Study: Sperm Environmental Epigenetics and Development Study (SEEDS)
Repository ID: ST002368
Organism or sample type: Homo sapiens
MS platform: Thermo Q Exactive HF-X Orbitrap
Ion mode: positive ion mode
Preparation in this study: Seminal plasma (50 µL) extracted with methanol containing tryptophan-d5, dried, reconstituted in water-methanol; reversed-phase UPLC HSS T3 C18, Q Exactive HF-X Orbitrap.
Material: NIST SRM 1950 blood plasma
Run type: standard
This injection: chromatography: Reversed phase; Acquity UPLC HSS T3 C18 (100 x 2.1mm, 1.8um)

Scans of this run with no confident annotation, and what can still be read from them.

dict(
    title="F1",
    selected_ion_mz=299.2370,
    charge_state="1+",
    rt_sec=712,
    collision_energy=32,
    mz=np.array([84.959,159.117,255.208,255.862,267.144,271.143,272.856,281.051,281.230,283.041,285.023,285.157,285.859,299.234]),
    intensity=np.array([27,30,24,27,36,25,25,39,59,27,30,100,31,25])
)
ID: Tentative composition C21H31O+. This spectrum alone may not be enough to confirm it. The spectrum may be mixed.

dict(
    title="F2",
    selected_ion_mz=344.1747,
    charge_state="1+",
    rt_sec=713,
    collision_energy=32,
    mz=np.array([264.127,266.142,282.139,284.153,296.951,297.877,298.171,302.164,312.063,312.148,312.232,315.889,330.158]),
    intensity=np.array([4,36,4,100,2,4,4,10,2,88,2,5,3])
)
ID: Losses from the precursor: CH4O to 312.148, C2H2O to 302.164, C2H4O2 to 284.153.

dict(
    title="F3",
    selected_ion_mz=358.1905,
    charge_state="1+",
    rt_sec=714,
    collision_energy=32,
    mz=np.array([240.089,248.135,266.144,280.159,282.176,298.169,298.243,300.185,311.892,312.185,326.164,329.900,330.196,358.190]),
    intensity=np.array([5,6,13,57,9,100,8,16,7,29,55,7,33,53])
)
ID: Losses from the precursor: CO to 330.196, CH4O to 326.164, CH2O2 to 312.185, C2H4O2 to 298.169.

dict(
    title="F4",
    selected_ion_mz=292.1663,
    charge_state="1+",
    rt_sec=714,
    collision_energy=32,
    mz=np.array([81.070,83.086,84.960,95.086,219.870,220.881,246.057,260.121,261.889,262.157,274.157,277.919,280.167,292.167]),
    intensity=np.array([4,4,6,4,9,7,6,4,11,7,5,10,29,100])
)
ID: Losses from the precursor: H2O to 274.157. By mass alone: 95.086 C7H11+, 83.086 C6H11+, 81.070 C6H9+.

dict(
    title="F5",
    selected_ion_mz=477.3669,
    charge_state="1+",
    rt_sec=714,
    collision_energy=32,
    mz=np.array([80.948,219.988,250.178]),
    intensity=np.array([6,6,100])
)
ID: [2M+Na]+ of C13H25NO2; a weak lead is 13-aminotridec-8-enoic acid, NCCCCC=CCCCCCCC(=O)O or something close to it. Likely class: Fatty Acyls. Another ion of the same compound would help confirm this.
Peak formulas, by exact mass: 250.178 = C13H25NNaO2+

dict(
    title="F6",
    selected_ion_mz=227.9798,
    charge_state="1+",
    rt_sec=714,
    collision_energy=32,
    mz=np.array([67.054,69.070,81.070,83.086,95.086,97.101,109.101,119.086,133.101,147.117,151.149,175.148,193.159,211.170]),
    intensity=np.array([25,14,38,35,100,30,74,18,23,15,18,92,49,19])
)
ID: No confident match or formula. The spectrum may be mixed.

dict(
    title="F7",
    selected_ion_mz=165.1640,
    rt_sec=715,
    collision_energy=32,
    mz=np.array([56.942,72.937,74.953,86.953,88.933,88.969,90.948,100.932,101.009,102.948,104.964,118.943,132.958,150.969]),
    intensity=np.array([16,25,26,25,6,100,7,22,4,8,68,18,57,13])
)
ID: The ion is C12H21+. Another ion of the same compound would help confirm this. Some main peaks are unassigned, so the spectrum may be mixed. The spectrum may be mixed.

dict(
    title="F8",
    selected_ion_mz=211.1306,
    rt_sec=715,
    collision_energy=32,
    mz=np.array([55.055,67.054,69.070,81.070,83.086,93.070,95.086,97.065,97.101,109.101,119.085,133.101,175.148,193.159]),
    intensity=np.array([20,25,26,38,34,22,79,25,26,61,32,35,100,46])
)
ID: Tentative composition C10H20NaO3+. The spectrum may be mixed.
Structure candidates for C10H20O3 [M+Na]+, most likely first: 3-Hydroxydecanoic acid, CCCCCCCC(O)CC(=O)O 0.08 | 10-Hydroxydecanoic acid, O=C(O)CCCCCCCCCO 0.06 | 2-hydroxydecanoic acid, CCCCCCCCC(O)C(=O)O 0.04 | something else 0.82
Peak formulas, by exact mass: 55.055 = C4H7+ loss of C6H13NaO3 | 67.054 = C5H7+ loss of C5H13NaO3 | 69.070 = C5H9+ loss of C5H11NaO3 | 81.070 = C6H9+ loss of C4H11NaO3 | 83.086 = C6H11+ loss of C4H9NaO3 | 93.070 = C7H9+ loss of C3H11NaO3 | 95.086 = C7H11+ loss of C3H9NaO3 | 97.065 = C6H9O+ loss of C4H11NaO2 | 97.101 = C7H13+ loss of C3H7NaO3 | 109.101 = C8H13+ loss of C2H7NaO3 | 119.085 = C9H11+ loss of CH9NaO3 | 133.101 = C10H13+ loss of H7NaO3

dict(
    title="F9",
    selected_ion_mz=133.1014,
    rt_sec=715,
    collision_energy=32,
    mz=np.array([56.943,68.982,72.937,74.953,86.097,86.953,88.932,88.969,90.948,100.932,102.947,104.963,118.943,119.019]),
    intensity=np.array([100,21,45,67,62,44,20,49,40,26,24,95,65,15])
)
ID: No annotation. The spectrum may be mixed.

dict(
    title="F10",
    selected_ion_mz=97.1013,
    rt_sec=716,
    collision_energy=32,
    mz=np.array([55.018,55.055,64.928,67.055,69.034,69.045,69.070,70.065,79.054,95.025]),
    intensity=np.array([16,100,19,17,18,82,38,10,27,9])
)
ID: The ion is C7H13+. May be an in-source fragment. The spectrum may be mixed.

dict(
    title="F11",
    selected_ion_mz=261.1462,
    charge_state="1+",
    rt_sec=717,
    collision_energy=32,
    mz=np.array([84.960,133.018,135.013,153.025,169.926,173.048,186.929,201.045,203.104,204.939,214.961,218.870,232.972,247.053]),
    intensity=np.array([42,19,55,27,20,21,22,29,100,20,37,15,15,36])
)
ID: Tentative composition C14H22NaO3+. Another ion of the same compound would help confirm this. The spectrum may be mixed.

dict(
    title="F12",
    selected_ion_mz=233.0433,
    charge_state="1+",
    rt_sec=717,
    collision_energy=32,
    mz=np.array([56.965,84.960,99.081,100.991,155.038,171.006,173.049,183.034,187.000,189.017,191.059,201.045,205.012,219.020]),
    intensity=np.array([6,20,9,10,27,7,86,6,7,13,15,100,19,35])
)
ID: Not annotated. The spectrum may be mixed.

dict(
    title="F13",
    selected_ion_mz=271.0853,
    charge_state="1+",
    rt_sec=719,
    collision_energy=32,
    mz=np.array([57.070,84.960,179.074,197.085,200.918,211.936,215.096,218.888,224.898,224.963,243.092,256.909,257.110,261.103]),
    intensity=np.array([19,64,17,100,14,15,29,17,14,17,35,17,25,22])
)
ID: Losses from the precursor: C2H2O3 to 197.085. By mass alone: 57.070 C4H9+.

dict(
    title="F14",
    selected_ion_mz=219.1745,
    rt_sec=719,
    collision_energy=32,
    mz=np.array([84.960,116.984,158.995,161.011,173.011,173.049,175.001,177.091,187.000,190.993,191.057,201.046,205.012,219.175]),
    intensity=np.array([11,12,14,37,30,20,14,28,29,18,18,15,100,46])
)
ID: Tentative composition C15H23O+. This spectrum alone may not be enough to confirm it. Some main peaks are unassigned, so the spectrum may be mixed. The spectrum may be mixed.

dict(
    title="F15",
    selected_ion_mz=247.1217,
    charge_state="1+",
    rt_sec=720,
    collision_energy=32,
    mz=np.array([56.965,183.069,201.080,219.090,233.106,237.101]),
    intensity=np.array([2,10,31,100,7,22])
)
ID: Losses from the precursor: C2H4 to 219.090, C2H6O to 201.080.

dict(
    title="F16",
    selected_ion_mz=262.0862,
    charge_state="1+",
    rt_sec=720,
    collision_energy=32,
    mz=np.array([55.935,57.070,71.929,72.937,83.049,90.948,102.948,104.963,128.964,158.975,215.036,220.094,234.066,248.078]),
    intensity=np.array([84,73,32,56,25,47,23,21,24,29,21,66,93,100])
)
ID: Likely iron adduct ion: FeC10H22O4+.

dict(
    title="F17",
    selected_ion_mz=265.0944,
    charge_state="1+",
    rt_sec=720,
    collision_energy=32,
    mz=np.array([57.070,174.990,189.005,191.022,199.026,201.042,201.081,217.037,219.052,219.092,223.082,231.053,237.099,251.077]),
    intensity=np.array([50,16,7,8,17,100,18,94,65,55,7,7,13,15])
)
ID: Losses from the precursor: CO to 237.099, C2H6O to 219.052. By mass alone: 57.070 C4H9+.

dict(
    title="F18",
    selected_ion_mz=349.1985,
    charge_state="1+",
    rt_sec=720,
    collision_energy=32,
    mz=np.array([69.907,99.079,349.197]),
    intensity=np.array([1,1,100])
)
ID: Tentative composition C18H30NaO5+. Another ion of the same compound would help confirm this.

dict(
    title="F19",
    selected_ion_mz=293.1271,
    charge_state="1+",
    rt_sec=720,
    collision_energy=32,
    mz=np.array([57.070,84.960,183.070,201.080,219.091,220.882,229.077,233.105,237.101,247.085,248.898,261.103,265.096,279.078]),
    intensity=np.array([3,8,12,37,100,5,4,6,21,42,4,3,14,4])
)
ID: Losses from the precursor: C2H4 to 265.096, C2H6O to 247.085.

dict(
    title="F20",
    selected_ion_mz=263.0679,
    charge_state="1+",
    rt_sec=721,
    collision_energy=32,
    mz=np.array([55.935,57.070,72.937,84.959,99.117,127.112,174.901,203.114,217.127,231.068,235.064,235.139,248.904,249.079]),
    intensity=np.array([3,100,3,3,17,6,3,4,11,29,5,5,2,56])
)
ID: By mass alone: 127.112 C8H15O+, 99.117 C7H15+, 57.070 C4H9+. The spectrum may be mixed.

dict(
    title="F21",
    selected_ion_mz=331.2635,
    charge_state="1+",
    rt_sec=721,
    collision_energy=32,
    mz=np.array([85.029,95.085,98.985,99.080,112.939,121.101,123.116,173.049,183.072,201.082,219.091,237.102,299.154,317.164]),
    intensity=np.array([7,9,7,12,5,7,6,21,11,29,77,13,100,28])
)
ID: By mass alone: 123.116 C9H15+, 121.101 C9H13+, 99.080 C6H11O+, 95.085 C7H11+.

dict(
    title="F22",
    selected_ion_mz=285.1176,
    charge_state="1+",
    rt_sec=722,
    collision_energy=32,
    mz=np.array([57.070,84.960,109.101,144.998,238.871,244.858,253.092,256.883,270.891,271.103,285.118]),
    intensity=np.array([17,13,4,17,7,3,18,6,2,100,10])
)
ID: Losses from the precursor: CH4O to 253.092. By mass alone: 57.070 C4H9+.

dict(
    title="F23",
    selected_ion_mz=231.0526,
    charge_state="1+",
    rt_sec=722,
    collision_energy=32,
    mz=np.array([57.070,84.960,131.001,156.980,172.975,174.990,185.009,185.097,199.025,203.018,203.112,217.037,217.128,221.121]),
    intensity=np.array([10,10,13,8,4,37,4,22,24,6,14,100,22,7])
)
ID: Losses from the precursor: C4H8 to 174.990. By mass alone: 57.070 C4H9+. The spectrum may be mixed.

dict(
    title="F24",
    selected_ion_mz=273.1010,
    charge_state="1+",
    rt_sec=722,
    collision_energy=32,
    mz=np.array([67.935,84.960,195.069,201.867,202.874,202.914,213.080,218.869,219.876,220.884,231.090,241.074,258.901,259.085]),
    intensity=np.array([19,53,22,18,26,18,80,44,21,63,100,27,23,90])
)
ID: Losses from the precursor: C2H2O to 231.090, C2H4O2 to 213.080. Candidate ion formulas, none certain: C12H18ClN2O3+ (score 0.10, explains 39%). The spectrum may be mixed.

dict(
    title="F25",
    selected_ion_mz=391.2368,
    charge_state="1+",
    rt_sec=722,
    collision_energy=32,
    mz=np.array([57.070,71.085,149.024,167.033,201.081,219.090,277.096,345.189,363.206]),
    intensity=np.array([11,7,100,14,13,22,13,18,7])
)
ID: By mass alone: 71.085 C5H11+, 57.070 C4H9+.

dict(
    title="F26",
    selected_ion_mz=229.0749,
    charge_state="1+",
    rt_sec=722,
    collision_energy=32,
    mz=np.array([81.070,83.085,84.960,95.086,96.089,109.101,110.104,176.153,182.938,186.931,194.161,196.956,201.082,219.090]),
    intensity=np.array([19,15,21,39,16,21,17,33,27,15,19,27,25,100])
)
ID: By mass alone: 109.101 C8H13+, 95.086 C7H11+, 81.070 C6H9+. The spectrum may be mixed.

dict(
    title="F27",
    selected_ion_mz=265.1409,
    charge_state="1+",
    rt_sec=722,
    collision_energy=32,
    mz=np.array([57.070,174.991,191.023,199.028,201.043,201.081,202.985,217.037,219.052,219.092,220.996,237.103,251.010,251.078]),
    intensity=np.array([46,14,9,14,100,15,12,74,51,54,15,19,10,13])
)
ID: Tentative composition C13H22NaO4+. Another ion of the same compound would help confirm this. Some main peaks are unassigned, so the spectrum may be mixed. The spectrum may be mixed.

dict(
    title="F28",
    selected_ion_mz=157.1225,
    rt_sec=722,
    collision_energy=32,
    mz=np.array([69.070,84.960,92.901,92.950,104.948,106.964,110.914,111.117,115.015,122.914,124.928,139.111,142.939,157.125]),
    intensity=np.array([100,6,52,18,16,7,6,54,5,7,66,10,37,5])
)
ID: Likely formula C9H16O2 ([M+H]+, ion C9H17O2+). The spectrum may be mixed.

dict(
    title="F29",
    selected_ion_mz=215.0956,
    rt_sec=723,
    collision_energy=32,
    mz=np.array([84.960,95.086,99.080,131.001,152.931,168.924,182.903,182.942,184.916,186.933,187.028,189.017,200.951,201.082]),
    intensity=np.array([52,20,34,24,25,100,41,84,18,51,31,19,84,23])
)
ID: By mass alone: 99.080 C6H11O+, 95.086 C7H11+. The spectrum may be mixed.
